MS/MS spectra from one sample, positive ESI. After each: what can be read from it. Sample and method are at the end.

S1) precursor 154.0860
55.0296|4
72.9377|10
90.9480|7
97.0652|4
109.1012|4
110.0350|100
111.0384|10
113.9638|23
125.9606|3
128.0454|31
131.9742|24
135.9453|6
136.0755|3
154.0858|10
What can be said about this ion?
Ion formula probably C8H12NO2+. The spectrum may be mixed. It comes off at 195 s. Collision energy 30.

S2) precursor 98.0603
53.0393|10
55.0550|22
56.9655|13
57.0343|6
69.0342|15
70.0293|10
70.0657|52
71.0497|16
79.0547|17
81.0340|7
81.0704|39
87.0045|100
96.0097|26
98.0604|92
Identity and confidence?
Ion formula probably C5H8NO+. Possibly formed in the source. The spectrum may be mixed. It comes off at 196 s. Collision energy 30.

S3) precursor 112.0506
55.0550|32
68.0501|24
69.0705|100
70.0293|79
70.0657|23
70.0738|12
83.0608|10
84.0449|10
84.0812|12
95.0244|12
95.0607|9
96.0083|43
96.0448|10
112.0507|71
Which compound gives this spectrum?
Composition C4H6N3O+; not identified further. This scan alone may not settle the call. The spectrum may be mixed. It comes off at 195 s. Collision energy 30.

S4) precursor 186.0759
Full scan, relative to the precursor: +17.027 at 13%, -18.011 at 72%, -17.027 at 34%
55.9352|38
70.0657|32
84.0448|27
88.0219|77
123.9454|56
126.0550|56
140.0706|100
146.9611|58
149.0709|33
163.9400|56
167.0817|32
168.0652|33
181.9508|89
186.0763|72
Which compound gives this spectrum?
Ion formula probably C8H12NO4+. It comes off at 195 s. Collision energy 30.

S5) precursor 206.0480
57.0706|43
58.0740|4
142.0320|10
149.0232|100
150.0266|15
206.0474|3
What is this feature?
Ion formula probably C7H12NO4S+. The call may need more than this one scan. Much of the strong signal is not assigned to this ion. The spectrum may be mixed. It comes off at 194 s. Collision energy 30.

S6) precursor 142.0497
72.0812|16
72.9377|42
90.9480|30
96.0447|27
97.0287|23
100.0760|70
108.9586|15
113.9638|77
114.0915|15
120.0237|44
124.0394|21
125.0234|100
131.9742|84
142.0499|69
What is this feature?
Ion formula probably C6H8NO3+. Much of the strong signal is not assigned to this ion. The spectrum may be mixed. It comes off at 195 s. Collision energy 30.

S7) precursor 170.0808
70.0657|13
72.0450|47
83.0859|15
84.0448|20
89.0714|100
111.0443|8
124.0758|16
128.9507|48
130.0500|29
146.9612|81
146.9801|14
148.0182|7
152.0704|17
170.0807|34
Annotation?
Ion formula probably C8H12NO3+. This ion alone may not settle the call. The spectrum may be mixed. It comes off at 197 s. Collision energy 30.

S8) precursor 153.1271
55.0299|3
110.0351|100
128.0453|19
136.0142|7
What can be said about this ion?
Composition C10H17O+; not identified further. This scan alone may not settle the call. The spectrum may be mixed. It comes off at 194 s. Collision energy 30.

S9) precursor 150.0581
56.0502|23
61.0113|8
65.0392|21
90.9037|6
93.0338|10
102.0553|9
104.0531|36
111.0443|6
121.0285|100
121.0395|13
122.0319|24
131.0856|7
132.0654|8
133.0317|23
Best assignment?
Neutral losses: CH2O2 to 104.0531. Small ions: 102.0553 C4H8NO2+. The spectrum may be mixed. It comes off at 197 s. Collision energy 30.

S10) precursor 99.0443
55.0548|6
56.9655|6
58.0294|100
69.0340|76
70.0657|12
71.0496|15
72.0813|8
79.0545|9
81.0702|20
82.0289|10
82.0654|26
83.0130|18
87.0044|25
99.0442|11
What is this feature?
Neutral losses: CH2O to 69.0340. Small ions: 83.0130 C4H3O2+, 71.0496 C4H7O+, 69.0340 C4H5O+, 58.0294 C2H4NO+, 55.0548 C4H7+. The spectrum may be mixed. It comes off at 194 s. Collision energy 30.

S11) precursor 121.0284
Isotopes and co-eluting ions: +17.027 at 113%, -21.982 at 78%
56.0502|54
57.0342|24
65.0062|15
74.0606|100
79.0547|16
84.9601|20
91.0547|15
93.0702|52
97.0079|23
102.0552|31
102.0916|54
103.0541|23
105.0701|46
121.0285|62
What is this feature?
Ion formula probably C7H5O2+. The call may need more than this one scan. Much of the strong signal is not assigned to this ion. It comes off at 193 s. Collision energy 30.

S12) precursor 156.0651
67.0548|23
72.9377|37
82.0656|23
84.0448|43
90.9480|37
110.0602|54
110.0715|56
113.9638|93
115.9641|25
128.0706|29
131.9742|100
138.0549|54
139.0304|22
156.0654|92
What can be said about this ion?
Ion formula probably C7H10NO3+. This ion alone may not settle the call. The spectrum may be mixed. It comes off at 196 s. Collision energy 30.

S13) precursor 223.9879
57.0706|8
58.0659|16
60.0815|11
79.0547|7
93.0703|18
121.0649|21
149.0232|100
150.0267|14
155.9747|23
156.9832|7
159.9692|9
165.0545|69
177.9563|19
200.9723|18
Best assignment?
Not annotated. The spectrum may be mixed. It comes off at 199 s. Collision energy 30.

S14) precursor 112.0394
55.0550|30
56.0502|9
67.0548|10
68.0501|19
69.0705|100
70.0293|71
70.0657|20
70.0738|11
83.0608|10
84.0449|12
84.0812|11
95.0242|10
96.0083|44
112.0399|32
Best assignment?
Ion C5H6NO2+, likely [M+H]+ of C5H5NO2; structure open. The spectrum may be mixed. It comes off at 198 s. Collision energy 30.

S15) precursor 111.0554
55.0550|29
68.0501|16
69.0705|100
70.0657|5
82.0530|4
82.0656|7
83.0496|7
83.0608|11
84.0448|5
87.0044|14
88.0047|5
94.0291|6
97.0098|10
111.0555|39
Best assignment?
Ion formula probably C5H7N2O+. The call may need more than this one scan. The spectrum may be mixed. It comes off at 194 s. Collision energy 30.

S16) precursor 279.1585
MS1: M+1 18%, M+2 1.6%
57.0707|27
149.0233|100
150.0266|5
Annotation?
Tentatively Dibutyl phthalate, CCCCOC(=O)c1ccccc1C(=O)OCCCC or a related isomer (C16H22O4, [M+H]+). Likely class: Benzene and substituted derivatives. It comes off at 197 s. Collision energy 30.
Structure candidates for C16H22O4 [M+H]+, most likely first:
- 0.55 Dibutyl phthalate, CCCCOC(=O)c1ccccc1C(=O)OCCCC
- 0.11 Diisobutyl phthalate, CC(C)COC(=O)c1ccccc1C(=O)OCC(C)C
- 0.34 other
Peaks:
- 57.0707 = C4H9+
- 149.0233 = C8H5O3+

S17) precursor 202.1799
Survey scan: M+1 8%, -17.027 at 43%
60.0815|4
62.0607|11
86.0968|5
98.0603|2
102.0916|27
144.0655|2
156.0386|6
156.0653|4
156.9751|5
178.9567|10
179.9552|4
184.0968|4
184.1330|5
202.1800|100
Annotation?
Tentatively 4-Hydroxy-1-(2-hydroxyethyl)-2,2,6,6-tetramethylpiperidine, CC1(C)CC(O)CC(C)(C)N1CCO (C11H23NO2, [M+H]+). It comes off at 199 s. Collision energy 30.
Structure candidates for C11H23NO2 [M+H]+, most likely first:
- 0.60 4-Hydroxy-1-(2-hydroxyethyl)-2,2,6,6-tetramethylpiperidine, CC1(C)CC(O)CC(C)(C)N1CCO
- 0.40 other
Peaks:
- 60.0815 = C3H10N+
- 62.0607 = C2H8NO+
- 86.0968 = C5H12N+
- 98.0603 = C5H8NO+
- 102.0916 = C5H12NO+
- 202.1800 = C11H24NO2+ (precursor)

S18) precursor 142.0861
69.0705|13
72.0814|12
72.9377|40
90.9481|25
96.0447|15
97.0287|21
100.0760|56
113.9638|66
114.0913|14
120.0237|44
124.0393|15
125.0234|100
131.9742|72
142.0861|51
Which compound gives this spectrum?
Composition C7H12NO2+; not identified further. Much of the strong signal is not assigned to this ion. The spectrum may be mixed. It comes off at 197 s. Collision energy 30.

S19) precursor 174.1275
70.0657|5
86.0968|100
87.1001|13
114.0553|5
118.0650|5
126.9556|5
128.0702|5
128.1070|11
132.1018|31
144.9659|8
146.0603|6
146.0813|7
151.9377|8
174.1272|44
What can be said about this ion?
Ion formula probably C12H16N+. The spectrum may be mixed. It comes off at 193 s. Collision energy 30.
Structure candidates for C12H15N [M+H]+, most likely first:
- 0.07 3-(2-methylpropyl)-1H-indole, CC(C)Cc1c[nH]c2ccccc12
- 0.06 3-butyl-1H-indole, CCCCc1c[nH]c2ccccc12
- 0.87 other
Peaks:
- 70.0657 = C4H8N+
- 86.0968 = C5H12N+ (loss of C7H4)
- 118.0650 = C8H8N+ (loss of C4H8)
- 174.1272 = C12H16N+ (precursor)

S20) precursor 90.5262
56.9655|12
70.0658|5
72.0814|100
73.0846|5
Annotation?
Not annotated. The spectrum may be mixed. It comes off at 199 s. Collision energy 30.

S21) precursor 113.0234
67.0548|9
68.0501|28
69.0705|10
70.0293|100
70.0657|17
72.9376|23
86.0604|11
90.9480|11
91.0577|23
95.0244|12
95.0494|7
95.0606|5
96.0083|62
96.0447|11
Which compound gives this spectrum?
No confident match or formula. The spectrum may be mixed. It comes off at 198 s. Collision energy 30.

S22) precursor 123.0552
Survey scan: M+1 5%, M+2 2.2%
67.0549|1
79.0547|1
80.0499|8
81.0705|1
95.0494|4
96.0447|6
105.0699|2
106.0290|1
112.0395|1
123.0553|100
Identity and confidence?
Tentatively Nicotinamide, NC(=O)c1cccnc1 (C6H6N2O, [M+H]+). Likely class: Pyridines and derivatives. It comes off at 194 s. Collision energy 30.
Structure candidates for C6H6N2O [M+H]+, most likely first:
- 0.66 Nicotinamide, NC(=O)c1cccnc1
- 0.34 other
Peaks:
- 67.0549 = C5H7+ (loss of CN2O)
- 80.0499 = C5H6N+ (loss of HNCO)
- 96.0447 = C5H6NO+ (loss of HCN)
- 106.0290 = C6H4NO+ (loss of NH3)
- 123.0553 = C6H7N2O+ (precursor)

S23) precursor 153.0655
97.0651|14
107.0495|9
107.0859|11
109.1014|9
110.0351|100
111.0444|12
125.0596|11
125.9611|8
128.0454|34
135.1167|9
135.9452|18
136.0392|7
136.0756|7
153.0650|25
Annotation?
Ion formula probably C7H9N2O2+. This scan alone may not settle the call. The spectrum may be mixed. It comes off at 198 s. Collision energy 30.

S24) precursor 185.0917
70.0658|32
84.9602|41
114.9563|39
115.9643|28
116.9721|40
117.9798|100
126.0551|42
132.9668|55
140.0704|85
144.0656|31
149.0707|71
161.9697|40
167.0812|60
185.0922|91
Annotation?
Ion formula probably C8H13N2O3+. The spectrum may be mixed. It comes off at 198 s. Collision energy 30.
Peaks:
- 70.0658 = C4H8N+
- 126.0551 = C6H8NO2+ (loss of C2H5NO)
- 140.0704 = C7H10NO2+ (loss of CH3NO)
- 144.0656 = C6H10NO3+ (loss of C2H3N)
- 149.0707 = C8H9N2O+ (loss of 2 H2O)
- 167.0812 = C8H11N2O2+ (loss of H2O)
- 185.0922 = C8H13N2O3+ (precursor)

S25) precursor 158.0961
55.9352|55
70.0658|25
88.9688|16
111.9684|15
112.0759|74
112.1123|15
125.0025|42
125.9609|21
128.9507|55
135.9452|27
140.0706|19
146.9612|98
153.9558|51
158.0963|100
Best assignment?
Small ions: 70.0658 C4H8N+. The spectrum may be mixed. It comes off at 193 s. Collision energy 30.

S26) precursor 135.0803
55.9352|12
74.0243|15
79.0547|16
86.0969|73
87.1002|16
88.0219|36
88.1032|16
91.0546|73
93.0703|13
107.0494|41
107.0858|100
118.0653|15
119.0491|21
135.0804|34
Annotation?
Neutral losses: CO to 107.0858, C2H4 to 107.0494. Small ions: 107.0858 C8H11+, 107.0494 C7H7O+, 93.0703 C7H9+, 91.0546 C7H7+, 86.0969 C5H12N+, 79.0547 C6H7+. The spectrum may be mixed. It comes off at 198 s. Collision energy 30.

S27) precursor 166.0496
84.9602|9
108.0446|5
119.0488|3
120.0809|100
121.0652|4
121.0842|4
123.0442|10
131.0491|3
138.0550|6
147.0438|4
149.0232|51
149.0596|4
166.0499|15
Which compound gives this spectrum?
Neutral losses: NH3 to 149.0232. Small ions: 138.0550 C7H8NO2+, 123.0442 C7H7O2+, 108.0446 C6H6NO+. The spectrum may be mixed. It comes off at 196 s. Collision energy 30.

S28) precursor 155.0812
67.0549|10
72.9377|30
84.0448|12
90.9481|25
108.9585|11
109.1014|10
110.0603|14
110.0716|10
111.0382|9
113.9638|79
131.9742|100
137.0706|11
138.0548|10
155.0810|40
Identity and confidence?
Ion formula probably C7H11N2O2+. This ion alone may not settle the call. The spectrum may be mixed. It comes off at 195 s. Collision energy 30.

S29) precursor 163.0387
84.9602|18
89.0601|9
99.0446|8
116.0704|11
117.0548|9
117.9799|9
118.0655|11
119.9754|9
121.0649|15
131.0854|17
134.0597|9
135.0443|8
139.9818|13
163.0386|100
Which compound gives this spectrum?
Neutral losses: CO to 135.0443. Small ions: 116.0704 C5H10NO2+, 99.0446 C5H7O2+, 89.0601 C4H9O2+. The spectrum may be mixed. It comes off at 193 s. Collision energy 30.

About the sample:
Organism: Mus musculus
Mass spectrometer: Thermo Q Exactive Orbitrap
Method: positive mode
Strain: C57BL/6
Treatment: sham surgery
Material: kidney
Time: day 21 after surgery
Project: The metabolomic resetting effect of FG4592 in AKI to CKD transition-day 21
